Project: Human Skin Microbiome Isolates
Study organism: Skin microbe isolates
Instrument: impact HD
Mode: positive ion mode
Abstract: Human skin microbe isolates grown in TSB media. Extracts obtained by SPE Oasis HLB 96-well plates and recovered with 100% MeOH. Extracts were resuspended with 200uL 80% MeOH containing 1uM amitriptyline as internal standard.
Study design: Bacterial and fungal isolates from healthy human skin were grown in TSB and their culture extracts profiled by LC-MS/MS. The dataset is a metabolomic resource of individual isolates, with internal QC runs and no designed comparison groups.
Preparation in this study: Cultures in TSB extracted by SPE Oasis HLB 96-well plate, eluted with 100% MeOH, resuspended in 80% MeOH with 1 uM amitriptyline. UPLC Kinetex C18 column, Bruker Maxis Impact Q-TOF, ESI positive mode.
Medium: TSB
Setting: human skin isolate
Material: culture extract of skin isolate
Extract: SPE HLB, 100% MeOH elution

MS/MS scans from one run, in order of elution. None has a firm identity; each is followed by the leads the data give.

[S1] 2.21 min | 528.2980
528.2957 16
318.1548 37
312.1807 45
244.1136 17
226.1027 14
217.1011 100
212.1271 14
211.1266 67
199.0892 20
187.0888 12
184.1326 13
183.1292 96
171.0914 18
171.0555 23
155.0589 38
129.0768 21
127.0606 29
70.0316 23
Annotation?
By mass alone: 171.0914 C11H11N2+.

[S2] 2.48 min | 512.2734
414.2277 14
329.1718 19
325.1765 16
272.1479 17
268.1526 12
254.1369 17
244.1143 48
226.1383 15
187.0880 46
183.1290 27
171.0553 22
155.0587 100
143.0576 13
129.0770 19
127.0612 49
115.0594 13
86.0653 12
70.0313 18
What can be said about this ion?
Unknown.

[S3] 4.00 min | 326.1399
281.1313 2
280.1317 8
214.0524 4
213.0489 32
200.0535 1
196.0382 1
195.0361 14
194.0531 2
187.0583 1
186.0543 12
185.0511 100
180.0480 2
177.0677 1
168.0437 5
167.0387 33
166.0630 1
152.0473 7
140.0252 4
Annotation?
Tentative composition C19H20NO4+. Some main peaks are unassigned, so the spectrum may be mixed.

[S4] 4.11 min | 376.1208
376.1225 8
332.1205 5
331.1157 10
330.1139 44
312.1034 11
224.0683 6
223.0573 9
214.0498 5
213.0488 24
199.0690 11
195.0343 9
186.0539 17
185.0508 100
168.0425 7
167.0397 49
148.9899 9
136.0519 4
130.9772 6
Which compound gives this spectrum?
Neutral losses: CH2O2 to 330.1139, CH2O2 + H2O to 312.1034.

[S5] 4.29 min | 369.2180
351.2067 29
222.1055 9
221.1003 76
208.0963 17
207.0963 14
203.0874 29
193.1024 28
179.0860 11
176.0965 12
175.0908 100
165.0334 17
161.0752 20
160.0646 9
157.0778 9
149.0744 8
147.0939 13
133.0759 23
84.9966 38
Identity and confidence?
Neutral losses: H2O to 351.2067. By mass alone: 133.0759 C8H9N2+.

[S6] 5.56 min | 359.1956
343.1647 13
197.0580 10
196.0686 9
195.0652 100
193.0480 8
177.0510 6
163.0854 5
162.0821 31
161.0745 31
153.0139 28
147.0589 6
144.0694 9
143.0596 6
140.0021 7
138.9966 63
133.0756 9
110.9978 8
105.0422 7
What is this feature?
By mass alone: 133.0756 C8H9N2+.

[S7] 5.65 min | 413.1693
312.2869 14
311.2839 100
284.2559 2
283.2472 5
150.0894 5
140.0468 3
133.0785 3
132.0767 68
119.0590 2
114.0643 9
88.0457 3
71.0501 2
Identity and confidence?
Tentative composition C20H26N2NaO6+. Another ion of the same compound would help confirm this. Some main peaks are unassigned, so the spectrum may be mixed.

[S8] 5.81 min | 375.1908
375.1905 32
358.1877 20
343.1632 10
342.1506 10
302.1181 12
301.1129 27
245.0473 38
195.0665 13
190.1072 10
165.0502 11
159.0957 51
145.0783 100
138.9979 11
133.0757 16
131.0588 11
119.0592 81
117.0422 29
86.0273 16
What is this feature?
Neutral losses: CH4O to 343.1632. By mass alone: 133.0757 C8H9N2+.

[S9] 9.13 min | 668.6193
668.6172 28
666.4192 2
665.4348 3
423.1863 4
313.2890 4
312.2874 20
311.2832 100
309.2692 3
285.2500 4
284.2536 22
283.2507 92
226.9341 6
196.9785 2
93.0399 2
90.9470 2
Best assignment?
Tentative composition C41H82NO5+. This spectrum alone may not be enough to confirm it.

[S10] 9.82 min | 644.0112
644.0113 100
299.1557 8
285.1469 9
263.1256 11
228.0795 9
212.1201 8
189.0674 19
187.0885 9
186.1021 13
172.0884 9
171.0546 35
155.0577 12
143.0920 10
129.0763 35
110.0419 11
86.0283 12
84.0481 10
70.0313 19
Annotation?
Reads as inorganic or metal-containing ion. A better scan would help confirm this.
